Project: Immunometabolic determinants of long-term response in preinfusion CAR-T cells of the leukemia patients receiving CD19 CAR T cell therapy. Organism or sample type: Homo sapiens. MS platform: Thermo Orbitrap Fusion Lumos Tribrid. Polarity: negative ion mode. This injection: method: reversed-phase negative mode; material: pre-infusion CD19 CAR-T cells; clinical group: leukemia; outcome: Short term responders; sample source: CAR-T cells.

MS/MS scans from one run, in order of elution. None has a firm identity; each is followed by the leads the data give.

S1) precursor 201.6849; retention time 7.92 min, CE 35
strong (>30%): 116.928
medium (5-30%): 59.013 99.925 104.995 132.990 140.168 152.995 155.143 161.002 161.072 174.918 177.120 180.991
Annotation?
Likely inorganic or metal-containing ion. The spectrum may be mixed.

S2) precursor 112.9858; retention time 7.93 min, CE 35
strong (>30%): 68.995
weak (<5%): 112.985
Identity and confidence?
[M-H]- of C2HF3O2, probably Trifluoroacetic acid, O=C(O)C(F)(F)F. Likely class: Carboxylic acids and derivatives. This scan alone may not settle the call.
Possible structures for C2HF3O2 [M-H]- (probability): Trifluoroacetic acid, O=C(O)C(F)(F)F (0.77) | not listed (0.23)
Assigned peaks: m/z 68.995 CF3- (loss of CO2) | m/z 112.985 C2F3O2- (precursor)

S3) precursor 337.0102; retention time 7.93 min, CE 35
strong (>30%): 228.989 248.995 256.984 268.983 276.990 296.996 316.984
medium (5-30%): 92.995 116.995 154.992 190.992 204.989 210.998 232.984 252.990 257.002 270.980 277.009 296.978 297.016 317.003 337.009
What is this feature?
Precursor loses HF to 317.003. No formula scored well. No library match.

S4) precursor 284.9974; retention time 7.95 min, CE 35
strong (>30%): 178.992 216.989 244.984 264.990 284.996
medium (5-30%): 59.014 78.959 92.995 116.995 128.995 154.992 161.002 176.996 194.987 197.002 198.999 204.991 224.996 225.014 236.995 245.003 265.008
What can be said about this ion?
Precursor loses HF to 264.990. No formula scored well. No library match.

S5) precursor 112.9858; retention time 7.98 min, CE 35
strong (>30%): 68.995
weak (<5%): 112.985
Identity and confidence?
[M-H]- of C2HF3O2, probably Trifluoroacetic acid, O=C(O)C(F)(F)F. Likely class: Carboxylic acids and derivatives. This scan alone may not settle the call.
Possible structures for C2HF3O2 [M-H]- (probability): Trifluoroacetic acid, O=C(O)C(F)(F)F (0.77) | not listed (0.23)
Assigned peaks: m/z 68.995 CF3- (loss of CO2) | m/z 112.985 C2F3O2- (precursor)

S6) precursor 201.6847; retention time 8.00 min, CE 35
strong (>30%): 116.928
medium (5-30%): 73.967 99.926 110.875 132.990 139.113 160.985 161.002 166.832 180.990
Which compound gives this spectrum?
Likely inorganic or metal-containing ion. The spectrum may be mixed.

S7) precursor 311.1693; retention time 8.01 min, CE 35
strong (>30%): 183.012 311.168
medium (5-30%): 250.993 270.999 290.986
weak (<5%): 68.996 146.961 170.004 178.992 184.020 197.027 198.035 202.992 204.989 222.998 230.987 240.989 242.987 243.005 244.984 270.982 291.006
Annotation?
Ion C17H27O3S-, likely [M-H]- of C17H28O3S; structure open. The call may need more than this one scan.
Assigned peaks: m/z 183.012 C8H7O3S- (loss of C9H20) | m/z 197.027 C9H9O3S- (loss of C8H18) | m/z 311.168 C17H27O3S- (precursor)

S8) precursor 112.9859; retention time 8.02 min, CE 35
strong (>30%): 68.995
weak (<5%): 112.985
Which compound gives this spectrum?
[M-H]- of C2HF3O2, probably Trifluoroacetic acid, O=C(O)C(F)(F)F. Likely class: Carboxylic acids and derivatives. This scan alone may not settle the call.
Possible structures for C2HF3O2 [M-H]- (probability): Trifluoroacetic acid, O=C(O)C(F)(F)F (0.77) | not listed (0.23)
Assigned peaks: m/z 68.995 CF3- (loss of CO2) | m/z 112.985 C2F3O2- (precursor)

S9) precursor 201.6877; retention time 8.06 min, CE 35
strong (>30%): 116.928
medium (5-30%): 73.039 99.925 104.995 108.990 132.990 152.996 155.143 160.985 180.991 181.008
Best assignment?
Likely inorganic or metal-containing ion. The spectrum may be mixed.

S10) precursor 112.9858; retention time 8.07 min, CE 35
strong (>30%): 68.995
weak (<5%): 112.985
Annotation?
[M-H]- of C2HF3O2, probably Trifluoroacetic acid, O=C(O)C(F)(F)F. Likely class: Carboxylic acids and derivatives. This scan alone may not settle the call.
Possible structures for C2HF3O2 [M-H]- (probability): Trifluoroacetic acid, O=C(O)C(F)(F)F (0.77) | not listed (0.23)
Assigned peaks: m/z 68.995 CF3- (loss of CO2) | m/z 112.985 C2F3O2- (precursor)

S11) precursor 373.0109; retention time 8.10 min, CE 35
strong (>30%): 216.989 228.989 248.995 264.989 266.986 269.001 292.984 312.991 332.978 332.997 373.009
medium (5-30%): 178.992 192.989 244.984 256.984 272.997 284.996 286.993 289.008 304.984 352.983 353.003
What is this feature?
Likely metal adduct ion.

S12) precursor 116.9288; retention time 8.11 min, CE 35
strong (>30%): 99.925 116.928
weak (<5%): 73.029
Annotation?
Likely inorganic or metal-containing ion. This scan alone may not settle the call.

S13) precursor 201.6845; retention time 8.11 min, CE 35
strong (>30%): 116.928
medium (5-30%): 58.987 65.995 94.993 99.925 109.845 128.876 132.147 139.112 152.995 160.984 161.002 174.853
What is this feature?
Likely inorganic or metal-containing ion. The spectrum may be mixed.

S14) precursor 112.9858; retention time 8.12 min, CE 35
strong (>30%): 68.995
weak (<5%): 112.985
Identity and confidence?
[M-H]- of C2HF3O2, probably Trifluoroacetic acid, O=C(O)C(F)(F)F. Likely class: Carboxylic acids and derivatives. This scan alone may not settle the call.
Possible structures for C2HF3O2 [M-H]- (probability): Trifluoroacetic acid, O=C(O)C(F)(F)F (0.77) | not listed (0.23)
Assigned peaks: m/z 68.995 CF3- (loss of CO2) | m/z 112.985 C2F3O2- (precursor)

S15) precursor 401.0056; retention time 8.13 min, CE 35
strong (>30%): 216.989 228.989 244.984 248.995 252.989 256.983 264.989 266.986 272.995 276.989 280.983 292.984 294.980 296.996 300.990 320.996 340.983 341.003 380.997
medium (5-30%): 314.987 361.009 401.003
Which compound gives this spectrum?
Precursor loses HF to 380.997, C2H4O2 to 340.983. No formula scored well. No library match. The spectrum may be mixed.
